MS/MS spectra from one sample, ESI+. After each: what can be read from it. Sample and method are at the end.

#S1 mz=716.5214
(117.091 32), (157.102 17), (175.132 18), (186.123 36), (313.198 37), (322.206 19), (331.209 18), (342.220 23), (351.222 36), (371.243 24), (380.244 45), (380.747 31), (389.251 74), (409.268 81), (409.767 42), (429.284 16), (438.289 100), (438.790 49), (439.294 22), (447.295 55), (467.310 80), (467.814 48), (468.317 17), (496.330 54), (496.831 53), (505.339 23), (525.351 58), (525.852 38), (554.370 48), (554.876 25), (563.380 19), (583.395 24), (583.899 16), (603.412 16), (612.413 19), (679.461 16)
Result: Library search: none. Ranked ion formulas (unconfirmed): C39H75NO8P+ (score 0.19, explains 68%). RT 558 s.

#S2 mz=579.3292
(134.985 4), (152.995 4), (162.980 9) C4H4O5P+, (180.989 58) C4H6O6P+, (181.995 3), (188.995 7) C6H6O5P+, (191.010 3), (198.999 3), (216.991 12) C7H6O6P+, (219.005 7) C7H8O6P+, (235.001 26), (236.006 4), (237.050 7) C8H14O6P+, (244.985 19) C8H6O7P+, (245.992 3), (262.995 100), (264.000 12), (275.070 5), (291.063 4), (319.058 13), (320.064 5), (337.066 4), (375.120 8), (393.131 8) C16H26O9P+ loss of C12H26O, (449.196 9) C20H34O9P+ loss of C8H18O
Result: Best ion formula, uncertain: C28H52O10P+. RT 473 s.

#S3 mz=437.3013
(83.086 7) C6H11+, (95.087 5) C7H11+, (111.080 2), (123.055 76) C6H7N2O+, (124.059 8), (141.065 61) C6H9N2O2+, (142.069 6), (160.992 3), (419.287 14) C24H39N2O4+ loss of H2O, (420.290 6), (435.204 2), (435.278 4), (437.301 100) C24H41N2O5+ (precursor)
Result: C24H41N2O5+; most likely C24H40N2O5 as [M+H]+. No structure assigned. This scan alone may not settle the call. RT 294 s.

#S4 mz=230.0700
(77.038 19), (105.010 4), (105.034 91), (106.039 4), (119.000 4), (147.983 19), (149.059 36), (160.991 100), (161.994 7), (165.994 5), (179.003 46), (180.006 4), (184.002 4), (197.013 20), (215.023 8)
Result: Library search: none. Ranked ion formulas (unconfirmed): C9H13ClN3O2+ (score 0.13, explains 54%). RT 226 s.

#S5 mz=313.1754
(102.092 34) C5H12NO+, (105.033 62) C7H5O+, (115.041 4) C5H7O3+ loss of C10H18N2O2, (123.118 9) C9H15+ loss of C6H10N2O5, (149.060 100) C9H9O2+ loss of C6H16N2O3, (150.062 12), (233.129 5) C13H17N2O2+ loss of C2H8O3, (251.138 12) C13H19N2O3+ loss of C2H6O2, (252.142 5), (313.174 11) C15H25N2O5+ (precursor)
Result: Best ion formula, uncertain: C15H25N2O5+. This scan alone may not settle the call. RT 151 s.

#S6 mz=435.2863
(95.060 4), (97.101 11) C7H13+, (121.040 16) C6H5N2O+, (123.056 4), (125.096 8) C8H13O+, (139.050 100) C6H7N2O2+, (140.057 5), (160.990 4), (417.270 9), (418.277 4), (432.306 3), (433.258 8), (435.283 53) C24H39N2O5+ (precursor)
Result: C24H39N2O5+; most likely C24H38N2O5 as [M+H]+. No structure assigned. RT 307 s.
Ranked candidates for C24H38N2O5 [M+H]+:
- O=C(O)CCCCCCCCCCCCCCCCC(=O)Nc1ncccc1C(=O)O (in silico) 0.11
- none of these 0.89

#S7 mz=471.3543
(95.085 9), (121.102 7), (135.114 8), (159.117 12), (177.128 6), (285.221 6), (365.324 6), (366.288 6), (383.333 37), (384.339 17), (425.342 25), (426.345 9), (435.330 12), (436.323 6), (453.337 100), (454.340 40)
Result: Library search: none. No confident formula. Precursor loses 2 H2O to 435.330. By mass alone: 121.102 C9H13+. RT 450 s.

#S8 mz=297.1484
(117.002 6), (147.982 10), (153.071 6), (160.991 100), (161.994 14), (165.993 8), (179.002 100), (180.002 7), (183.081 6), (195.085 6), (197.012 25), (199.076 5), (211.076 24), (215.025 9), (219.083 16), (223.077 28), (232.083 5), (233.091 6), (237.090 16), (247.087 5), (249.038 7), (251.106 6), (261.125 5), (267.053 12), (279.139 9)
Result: Reads as metal adduct ion. RT 224 s.

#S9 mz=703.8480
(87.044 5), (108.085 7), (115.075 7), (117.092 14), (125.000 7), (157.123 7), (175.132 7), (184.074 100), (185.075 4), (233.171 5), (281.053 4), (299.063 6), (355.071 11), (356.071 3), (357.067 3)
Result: Reads as siloxane background ion. This scan alone may not settle the call. RT 557 s.

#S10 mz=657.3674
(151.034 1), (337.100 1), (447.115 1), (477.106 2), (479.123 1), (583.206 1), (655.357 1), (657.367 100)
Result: Ion formula C28H58NaO15+; adduct and structure open. This ion alone may not settle the call. RT 208 s.

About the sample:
Organism: Homo sapiens
Acquired on: maXis
Preparation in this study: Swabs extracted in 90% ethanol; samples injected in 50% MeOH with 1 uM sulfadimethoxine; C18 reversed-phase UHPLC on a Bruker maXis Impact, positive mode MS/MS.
This injection: clinical group: pregnant; material: rectal swab; treatment: after probiotic supplement; method: C18 RP-UHPLC, positive, Bruker maXis Impact
Dataset: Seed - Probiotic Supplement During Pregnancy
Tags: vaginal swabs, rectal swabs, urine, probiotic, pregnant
